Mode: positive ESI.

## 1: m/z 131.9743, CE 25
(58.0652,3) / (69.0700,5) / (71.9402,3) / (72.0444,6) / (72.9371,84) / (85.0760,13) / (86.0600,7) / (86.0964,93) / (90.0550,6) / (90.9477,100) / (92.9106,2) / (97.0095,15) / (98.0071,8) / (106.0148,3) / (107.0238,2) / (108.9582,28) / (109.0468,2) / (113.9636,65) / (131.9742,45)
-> Reads as iron adduct ion (FeC2H6NO2+). Estimated probability 0.97. The spectrum may be mixed. tR 0.5 min.

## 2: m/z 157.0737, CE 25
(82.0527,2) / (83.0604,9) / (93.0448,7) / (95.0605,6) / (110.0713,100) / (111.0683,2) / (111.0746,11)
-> Fragments with one fitting formula: 110.0713 C5H8N3+, 95.0605 C5H7N2+, 93.0448 C5H5N2+, 83.0604 C4H7N2+. The spectrum may be mixed. tR 1.5 min.

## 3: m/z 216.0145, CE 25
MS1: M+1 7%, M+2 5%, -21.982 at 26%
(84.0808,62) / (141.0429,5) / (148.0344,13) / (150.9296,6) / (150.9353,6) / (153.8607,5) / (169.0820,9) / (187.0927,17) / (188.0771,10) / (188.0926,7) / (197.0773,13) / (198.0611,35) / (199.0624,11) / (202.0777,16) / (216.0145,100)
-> Best ion formula, uncertain: C6H8KN3NaO2+. This ion alone may not settle the call. Much of the strong signal is not assigned to this ion. tR 1.6 min.

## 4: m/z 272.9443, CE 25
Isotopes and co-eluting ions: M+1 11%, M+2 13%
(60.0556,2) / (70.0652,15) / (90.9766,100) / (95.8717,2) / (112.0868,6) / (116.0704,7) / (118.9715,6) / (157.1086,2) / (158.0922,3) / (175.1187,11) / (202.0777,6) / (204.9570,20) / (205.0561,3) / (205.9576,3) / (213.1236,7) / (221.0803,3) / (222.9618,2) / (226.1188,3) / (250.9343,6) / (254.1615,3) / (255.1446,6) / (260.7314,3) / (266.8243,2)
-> Fragments with one fitting formula: 70.0652 C4H8N+. tR 1.6 min.

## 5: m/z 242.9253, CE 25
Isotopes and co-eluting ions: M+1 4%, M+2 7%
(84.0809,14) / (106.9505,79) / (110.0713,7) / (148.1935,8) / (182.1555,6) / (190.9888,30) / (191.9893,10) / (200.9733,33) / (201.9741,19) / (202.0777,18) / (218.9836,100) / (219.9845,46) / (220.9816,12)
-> Reads as inorganic or metal-containing ion. Estimated probability 0.80. tR 1.6 min.

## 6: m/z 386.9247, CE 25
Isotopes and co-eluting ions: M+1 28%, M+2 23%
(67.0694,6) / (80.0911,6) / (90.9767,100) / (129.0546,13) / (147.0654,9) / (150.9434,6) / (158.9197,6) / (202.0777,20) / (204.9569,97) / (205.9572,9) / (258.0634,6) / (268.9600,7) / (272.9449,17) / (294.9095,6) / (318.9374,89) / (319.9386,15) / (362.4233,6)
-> Reads as inorganic or metal-containing ion. Estimated probability 0.80. tR 1.5 min.

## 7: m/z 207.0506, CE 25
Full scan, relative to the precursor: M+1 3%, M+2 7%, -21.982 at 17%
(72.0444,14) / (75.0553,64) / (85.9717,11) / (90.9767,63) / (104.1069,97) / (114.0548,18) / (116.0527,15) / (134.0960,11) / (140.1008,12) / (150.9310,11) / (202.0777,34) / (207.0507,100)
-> Fragments with one fitting formula: 114.0548 C5H8NO2+, 75.0553 C2H7N2O+, 72.0444 C3H6NO+. tR 1.6 min.

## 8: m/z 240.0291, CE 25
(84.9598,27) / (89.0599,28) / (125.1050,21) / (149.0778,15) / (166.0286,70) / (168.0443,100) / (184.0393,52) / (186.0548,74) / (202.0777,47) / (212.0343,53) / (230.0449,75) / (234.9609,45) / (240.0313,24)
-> Mass differences fit CO to 212.0343, C2H2O3 to 166.0286. Fragments with one fitting formula: 89.0599 C4H9O2+. The spectrum may be mixed. tR 1.5 min.

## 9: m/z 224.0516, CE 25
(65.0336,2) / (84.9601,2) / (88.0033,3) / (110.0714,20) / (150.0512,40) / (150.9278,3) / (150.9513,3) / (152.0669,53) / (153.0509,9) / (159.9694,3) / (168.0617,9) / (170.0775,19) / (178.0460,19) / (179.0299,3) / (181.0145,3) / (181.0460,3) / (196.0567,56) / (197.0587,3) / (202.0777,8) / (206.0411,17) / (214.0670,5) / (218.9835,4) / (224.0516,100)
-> Mass differences fit H2O to 206.0411, CO to 196.0567, CH2O2 to 178.0460, C2H2O3 to 150.0512. The spectrum may be mixed. tR 1.5 min.

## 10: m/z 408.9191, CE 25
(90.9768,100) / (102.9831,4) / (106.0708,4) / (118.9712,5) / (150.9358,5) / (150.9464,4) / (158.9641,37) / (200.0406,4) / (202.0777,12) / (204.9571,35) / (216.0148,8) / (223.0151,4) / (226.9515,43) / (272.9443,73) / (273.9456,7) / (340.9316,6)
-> Reads as inorganic or metal-containing ion. Estimated probability 0.80. The spectrum may be mixed. tR 1.6 min.

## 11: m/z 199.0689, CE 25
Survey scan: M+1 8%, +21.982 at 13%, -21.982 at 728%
(58.0647,14) = C3H8N+ / (69.0699,32) = C5H9+ / (74.0965,87) = C4H12N+ / (78.0776,16) / (80.0178,14) / (83.0855,27) = C6H11+ / (93.0697,16) / (100.0756,44) = C5H10NO+ (CH2NNaO3 lost) / (110.0714,59) / (114.9715,62) / (128.0319,32) = C3H7NNaO3+ (C3H5NO lost) / (153.0634,38) = C5H10N2NaO2+ (CH2O2 lost) / (156.0769,27) / (158.9614,22) / (181.0589,30) = C6H10N2NaO3+ (H2O lost) / (186.0336,17) / (199.0691,100) = precursor
-> [M+Na]+ of C6H12N2O4; best candidate, uncertain: 2-amino-5-(carboxyamino)pentanoic acid, NC(CCCNC(=O)O)C(=O)O. This ion alone may not settle the call. Estimated probability 0.57. tR 1.7 min.

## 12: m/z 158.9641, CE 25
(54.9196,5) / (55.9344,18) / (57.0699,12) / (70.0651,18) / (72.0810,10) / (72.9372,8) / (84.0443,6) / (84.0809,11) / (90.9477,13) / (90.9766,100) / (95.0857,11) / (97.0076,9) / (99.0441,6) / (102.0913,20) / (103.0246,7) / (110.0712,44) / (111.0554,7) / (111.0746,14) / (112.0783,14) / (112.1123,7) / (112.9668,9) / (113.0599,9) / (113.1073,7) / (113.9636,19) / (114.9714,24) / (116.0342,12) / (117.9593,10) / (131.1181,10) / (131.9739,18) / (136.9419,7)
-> No confident match or formula. The spectrum may be mixed. tR 1.6 min.

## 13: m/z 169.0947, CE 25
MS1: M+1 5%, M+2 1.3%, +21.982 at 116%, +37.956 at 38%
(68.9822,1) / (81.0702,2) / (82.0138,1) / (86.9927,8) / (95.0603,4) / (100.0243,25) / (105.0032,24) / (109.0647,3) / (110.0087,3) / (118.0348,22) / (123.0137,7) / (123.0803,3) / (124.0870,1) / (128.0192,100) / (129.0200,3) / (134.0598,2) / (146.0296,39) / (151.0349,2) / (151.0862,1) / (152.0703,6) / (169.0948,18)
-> Reads as magnesium adduct ion (MgC7H15NO2+). Estimated probability 0.58. tR 1.6 min.

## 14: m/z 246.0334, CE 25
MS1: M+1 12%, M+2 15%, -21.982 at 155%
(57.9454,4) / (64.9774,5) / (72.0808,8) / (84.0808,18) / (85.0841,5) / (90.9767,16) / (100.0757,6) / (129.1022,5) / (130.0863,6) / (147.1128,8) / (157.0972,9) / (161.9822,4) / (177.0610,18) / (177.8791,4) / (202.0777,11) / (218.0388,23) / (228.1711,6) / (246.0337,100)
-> Mass differences fit CO to 218.0388. tR 1.5 min.

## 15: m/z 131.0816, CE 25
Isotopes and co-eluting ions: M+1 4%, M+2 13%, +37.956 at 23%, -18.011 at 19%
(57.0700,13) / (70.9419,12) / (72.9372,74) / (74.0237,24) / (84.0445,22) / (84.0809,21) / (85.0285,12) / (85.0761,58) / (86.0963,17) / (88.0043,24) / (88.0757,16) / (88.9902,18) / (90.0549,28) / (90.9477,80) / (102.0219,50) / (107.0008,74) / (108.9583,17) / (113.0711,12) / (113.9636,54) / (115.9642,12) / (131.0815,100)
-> Best ion formula, uncertain: C5H11N2O2+. This spectrum alone may not be enough to confirm it. Much of the strong signal is not assigned to this ion. tR 1.3 min.

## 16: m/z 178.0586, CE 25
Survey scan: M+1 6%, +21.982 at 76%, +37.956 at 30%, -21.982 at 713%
(60.0445,8) = C2H6NO+ / (75.9182,1) / (88.0394,2) = C3H6NO2+ (C3H3N2Na lost) / (96.9105,1) / (106.0499,34) / (107.0531,2) / (113.9638,3) / (114.9716,2) / (116.0342,3) / (131.9743,3) / (133.0373,11) = C5H6N2NaO+ (CH3NO lost) / (134.0692,2) = C5H9N3Na+ (CO2 lost) / (137.0821,4) / (159.0764,4) / (178.0586,100) = precursor
-> Best ion formula, uncertain: C6H9N3NaO2+. Estimated probability 0.71. tR 1.6 min.

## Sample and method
Species: Homo sapiens
MS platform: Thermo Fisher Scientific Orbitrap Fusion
Extract: methanol
Material: infant stool
Clinical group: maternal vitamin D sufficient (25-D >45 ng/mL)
Run details: vitamin d status: High; sample source: Infant Stool MS Ionization; chromatography: Reversed phase; Phenomenex Luna C18 (100 mm x 1 mm, 3-micron, 100 angstrom Pore)
Project: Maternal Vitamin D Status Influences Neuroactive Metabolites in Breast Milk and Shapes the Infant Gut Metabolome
